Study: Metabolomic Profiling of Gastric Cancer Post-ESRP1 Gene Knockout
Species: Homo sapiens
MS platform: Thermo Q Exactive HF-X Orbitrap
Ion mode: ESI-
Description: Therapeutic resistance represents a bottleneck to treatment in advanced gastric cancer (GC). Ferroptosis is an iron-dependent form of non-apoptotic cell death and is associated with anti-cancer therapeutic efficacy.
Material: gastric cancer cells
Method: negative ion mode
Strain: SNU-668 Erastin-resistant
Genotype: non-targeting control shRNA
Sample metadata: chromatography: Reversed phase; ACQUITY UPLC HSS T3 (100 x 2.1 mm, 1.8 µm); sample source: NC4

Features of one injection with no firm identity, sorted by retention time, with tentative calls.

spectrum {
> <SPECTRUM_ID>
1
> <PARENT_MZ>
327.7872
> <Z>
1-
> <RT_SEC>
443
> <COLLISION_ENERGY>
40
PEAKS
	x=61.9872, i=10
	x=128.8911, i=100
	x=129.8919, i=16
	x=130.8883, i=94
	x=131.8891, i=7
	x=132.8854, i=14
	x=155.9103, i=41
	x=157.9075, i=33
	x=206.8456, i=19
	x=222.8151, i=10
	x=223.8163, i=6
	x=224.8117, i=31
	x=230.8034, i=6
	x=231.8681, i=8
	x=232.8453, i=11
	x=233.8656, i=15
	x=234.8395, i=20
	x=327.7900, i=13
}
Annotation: Reads as inorganic or metal-containing ion. Estimated probability 0.80.

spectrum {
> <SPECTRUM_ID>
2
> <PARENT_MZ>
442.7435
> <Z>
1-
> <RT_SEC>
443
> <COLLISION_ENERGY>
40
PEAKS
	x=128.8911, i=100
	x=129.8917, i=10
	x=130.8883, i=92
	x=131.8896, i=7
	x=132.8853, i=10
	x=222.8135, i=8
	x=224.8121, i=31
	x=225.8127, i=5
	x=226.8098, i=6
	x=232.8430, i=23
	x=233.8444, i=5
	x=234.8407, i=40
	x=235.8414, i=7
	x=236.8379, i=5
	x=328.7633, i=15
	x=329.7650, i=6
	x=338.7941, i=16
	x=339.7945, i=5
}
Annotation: Reads as inorganic or metal-containing ion. Estimated probability 0.80.

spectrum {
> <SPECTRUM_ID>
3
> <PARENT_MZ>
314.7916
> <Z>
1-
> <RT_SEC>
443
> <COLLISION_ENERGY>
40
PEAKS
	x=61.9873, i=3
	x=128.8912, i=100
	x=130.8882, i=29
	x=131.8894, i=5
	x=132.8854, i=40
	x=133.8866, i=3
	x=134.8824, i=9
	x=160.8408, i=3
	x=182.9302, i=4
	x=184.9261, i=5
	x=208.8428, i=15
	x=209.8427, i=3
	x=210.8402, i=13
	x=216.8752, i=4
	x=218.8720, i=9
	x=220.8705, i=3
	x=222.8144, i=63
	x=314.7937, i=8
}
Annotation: Reads as inorganic or metal-containing ion. Estimated probability 0.80.

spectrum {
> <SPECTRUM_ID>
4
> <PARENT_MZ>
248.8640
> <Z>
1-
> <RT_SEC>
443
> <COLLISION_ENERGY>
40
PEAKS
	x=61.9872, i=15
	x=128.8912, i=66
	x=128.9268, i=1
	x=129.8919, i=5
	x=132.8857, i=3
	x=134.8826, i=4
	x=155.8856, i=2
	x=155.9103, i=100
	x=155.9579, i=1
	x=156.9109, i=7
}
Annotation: Reads as inorganic or metal-containing ion. Estimated probability 0.80.

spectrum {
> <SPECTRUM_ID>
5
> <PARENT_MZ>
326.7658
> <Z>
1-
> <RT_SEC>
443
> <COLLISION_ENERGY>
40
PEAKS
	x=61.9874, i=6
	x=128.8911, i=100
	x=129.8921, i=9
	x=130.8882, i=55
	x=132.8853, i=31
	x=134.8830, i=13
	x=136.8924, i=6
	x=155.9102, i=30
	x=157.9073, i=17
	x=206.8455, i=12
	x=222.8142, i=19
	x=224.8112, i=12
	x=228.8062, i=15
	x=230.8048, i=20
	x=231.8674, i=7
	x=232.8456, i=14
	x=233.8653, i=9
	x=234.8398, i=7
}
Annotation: Reads as inorganic or metal-containing ion. Estimated probability 0.80. The spectrum may be mixed.

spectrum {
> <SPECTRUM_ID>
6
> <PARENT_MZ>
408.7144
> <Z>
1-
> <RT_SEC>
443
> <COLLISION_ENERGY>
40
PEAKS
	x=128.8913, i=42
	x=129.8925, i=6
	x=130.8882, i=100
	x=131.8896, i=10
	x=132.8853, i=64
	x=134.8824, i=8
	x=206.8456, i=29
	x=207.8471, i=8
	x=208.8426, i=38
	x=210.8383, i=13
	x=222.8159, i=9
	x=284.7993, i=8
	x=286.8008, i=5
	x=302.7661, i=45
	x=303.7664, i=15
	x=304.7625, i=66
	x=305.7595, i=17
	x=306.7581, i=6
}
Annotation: Reads as inorganic or metal-containing ion. Estimated probability 0.80.

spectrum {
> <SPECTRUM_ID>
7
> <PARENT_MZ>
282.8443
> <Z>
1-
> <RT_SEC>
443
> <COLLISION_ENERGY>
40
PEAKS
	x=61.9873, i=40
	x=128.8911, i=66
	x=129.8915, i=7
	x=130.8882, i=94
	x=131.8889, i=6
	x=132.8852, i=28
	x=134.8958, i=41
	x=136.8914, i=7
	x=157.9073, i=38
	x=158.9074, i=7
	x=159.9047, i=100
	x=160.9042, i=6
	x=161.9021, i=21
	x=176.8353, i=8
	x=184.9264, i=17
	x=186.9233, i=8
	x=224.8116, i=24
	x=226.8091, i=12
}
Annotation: Reads as inorganic or metal-containing ion. Estimated probability 0.80.

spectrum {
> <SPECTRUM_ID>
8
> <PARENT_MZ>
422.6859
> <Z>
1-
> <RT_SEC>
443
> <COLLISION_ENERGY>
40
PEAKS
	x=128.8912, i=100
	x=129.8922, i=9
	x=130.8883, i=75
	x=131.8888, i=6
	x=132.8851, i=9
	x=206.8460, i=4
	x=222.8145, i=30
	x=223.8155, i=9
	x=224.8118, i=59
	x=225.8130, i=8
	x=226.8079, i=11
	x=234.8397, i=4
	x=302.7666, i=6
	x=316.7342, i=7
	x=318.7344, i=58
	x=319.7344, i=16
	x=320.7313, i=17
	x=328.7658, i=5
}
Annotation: Reads as inorganic or metal-containing ion. Estimated probability 0.80.

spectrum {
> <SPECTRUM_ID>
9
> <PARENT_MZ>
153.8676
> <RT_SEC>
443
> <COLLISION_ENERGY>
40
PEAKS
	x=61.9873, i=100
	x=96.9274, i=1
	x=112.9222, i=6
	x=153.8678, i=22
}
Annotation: Reads as inorganic or metal-containing ion. A better scan would help confirm this. Estimated probability 0.78.

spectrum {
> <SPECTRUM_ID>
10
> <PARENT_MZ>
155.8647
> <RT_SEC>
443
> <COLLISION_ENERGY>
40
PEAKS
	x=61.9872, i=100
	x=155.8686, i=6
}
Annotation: Reads as inorganic or metal-containing ion. A better scan would help confirm this. Estimated probability 0.78. The spectrum may be mixed.

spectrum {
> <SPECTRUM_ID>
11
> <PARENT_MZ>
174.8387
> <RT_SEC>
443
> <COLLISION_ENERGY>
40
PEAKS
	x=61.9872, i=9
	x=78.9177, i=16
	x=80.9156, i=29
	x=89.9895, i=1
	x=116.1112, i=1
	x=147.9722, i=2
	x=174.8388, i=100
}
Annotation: Reads as inorganic or metal-containing ion. Estimated probability 0.80.

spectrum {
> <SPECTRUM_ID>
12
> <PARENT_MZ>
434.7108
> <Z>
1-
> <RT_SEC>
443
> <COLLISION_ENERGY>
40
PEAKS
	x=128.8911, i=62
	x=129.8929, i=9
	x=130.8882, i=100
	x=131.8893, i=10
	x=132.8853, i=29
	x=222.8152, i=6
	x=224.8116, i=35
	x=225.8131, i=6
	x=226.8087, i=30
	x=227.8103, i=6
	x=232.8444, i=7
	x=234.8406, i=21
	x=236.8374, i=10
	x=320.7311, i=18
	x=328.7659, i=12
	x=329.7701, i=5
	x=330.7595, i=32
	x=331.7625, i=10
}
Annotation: Reads as inorganic or metal-containing ion. Estimated probability 0.80.

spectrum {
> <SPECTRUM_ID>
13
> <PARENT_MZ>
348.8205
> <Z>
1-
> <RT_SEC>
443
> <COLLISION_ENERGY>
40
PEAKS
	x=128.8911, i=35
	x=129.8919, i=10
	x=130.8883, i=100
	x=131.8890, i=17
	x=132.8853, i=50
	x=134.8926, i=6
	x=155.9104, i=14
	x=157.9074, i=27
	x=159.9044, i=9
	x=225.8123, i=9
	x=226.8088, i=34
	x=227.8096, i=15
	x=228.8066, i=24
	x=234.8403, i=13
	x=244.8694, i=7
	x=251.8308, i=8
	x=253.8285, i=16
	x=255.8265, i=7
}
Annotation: Reads as inorganic or metal-containing ion. Estimated probability 0.80. The spectrum may be mixed.

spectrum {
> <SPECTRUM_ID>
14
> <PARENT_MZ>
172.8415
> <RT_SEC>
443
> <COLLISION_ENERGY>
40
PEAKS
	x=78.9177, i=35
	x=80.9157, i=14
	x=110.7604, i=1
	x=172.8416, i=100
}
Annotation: Reads as inorganic or metal-containing ion. A better scan would help confirm this. Estimated probability 0.78.

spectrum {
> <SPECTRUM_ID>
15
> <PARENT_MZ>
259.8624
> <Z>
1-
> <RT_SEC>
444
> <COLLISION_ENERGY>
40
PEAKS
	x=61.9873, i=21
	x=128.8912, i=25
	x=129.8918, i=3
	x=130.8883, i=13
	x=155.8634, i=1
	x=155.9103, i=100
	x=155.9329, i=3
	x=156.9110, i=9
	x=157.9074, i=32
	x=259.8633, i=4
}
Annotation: Reads as inorganic or metal-containing ion. Estimated probability 0.80.
